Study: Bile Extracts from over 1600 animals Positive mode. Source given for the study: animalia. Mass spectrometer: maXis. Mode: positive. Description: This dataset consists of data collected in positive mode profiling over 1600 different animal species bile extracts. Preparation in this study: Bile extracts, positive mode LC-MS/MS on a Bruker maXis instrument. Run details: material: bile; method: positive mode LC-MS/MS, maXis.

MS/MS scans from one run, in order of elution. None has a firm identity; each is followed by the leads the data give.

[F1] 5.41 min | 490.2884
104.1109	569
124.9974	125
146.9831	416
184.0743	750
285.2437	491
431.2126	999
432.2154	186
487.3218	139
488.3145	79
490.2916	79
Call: A weak lead: LPC 14:0, C22H46NO7P, [M+Na]+.

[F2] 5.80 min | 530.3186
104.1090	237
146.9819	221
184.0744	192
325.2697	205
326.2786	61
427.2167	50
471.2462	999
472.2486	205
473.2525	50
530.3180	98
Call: A weak lead: LPC 17:1, C25H50NO7P, [M+Na]+.
Peaks: m/z 530.3180 precursor; m/z 471.2462 C22H41NaO7P+; m/z 146.9819 C2H5NaO4P+; m/z 104.1090 C5H14NO+

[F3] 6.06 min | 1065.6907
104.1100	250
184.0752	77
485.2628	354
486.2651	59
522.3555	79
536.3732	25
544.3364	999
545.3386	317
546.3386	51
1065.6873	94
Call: The ion is C52H104N2NaO14P2+. Some main peaks are unassigned, so the spectrum may be mixed.

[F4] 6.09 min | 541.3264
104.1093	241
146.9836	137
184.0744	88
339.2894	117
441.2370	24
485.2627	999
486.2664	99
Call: Ion formula probably C27H51NaO7P+. This ion alone may not settle the call.
Peaks: m/z 485.2627 C23H43NaO7P+

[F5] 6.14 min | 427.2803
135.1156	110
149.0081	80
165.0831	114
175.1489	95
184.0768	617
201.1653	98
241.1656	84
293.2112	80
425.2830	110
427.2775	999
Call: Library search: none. Tentative formulas, best first: C22H39N2O6+, score 0.14.

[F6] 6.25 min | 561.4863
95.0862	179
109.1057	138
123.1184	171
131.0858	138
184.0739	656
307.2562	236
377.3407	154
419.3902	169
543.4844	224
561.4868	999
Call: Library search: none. No formula scored well. Small ions: 123.1184 C9H15+.

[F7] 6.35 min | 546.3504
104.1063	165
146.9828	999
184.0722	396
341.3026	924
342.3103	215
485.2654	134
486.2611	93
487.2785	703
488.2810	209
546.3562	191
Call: Probably LPC 18:0, C26H54NO7P, as [M+Na]+.
Peaks: m/z 546.3562 precursor; m/z 487.2785 C23H45NaO7P+; m/z 341.3026 C21H41O3+; m/z 146.9828 C2H5NaO4P+; m/z 104.1063 C5H14NO+

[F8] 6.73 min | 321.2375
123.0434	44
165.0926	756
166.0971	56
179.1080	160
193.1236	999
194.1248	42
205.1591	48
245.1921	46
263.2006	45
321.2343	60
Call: Ion formula probably C20H33O3+.
Peaks: m/z 263.2006 C17H27O2+; m/z 245.1921 C17H25O+; m/z 205.1591 C14H21O+; m/z 193.1236 C12H17O2+; m/z 179.1080 C11H15O2+; m/z 165.0926 C10H13O2+; m/z 123.0434 C7H7O2+
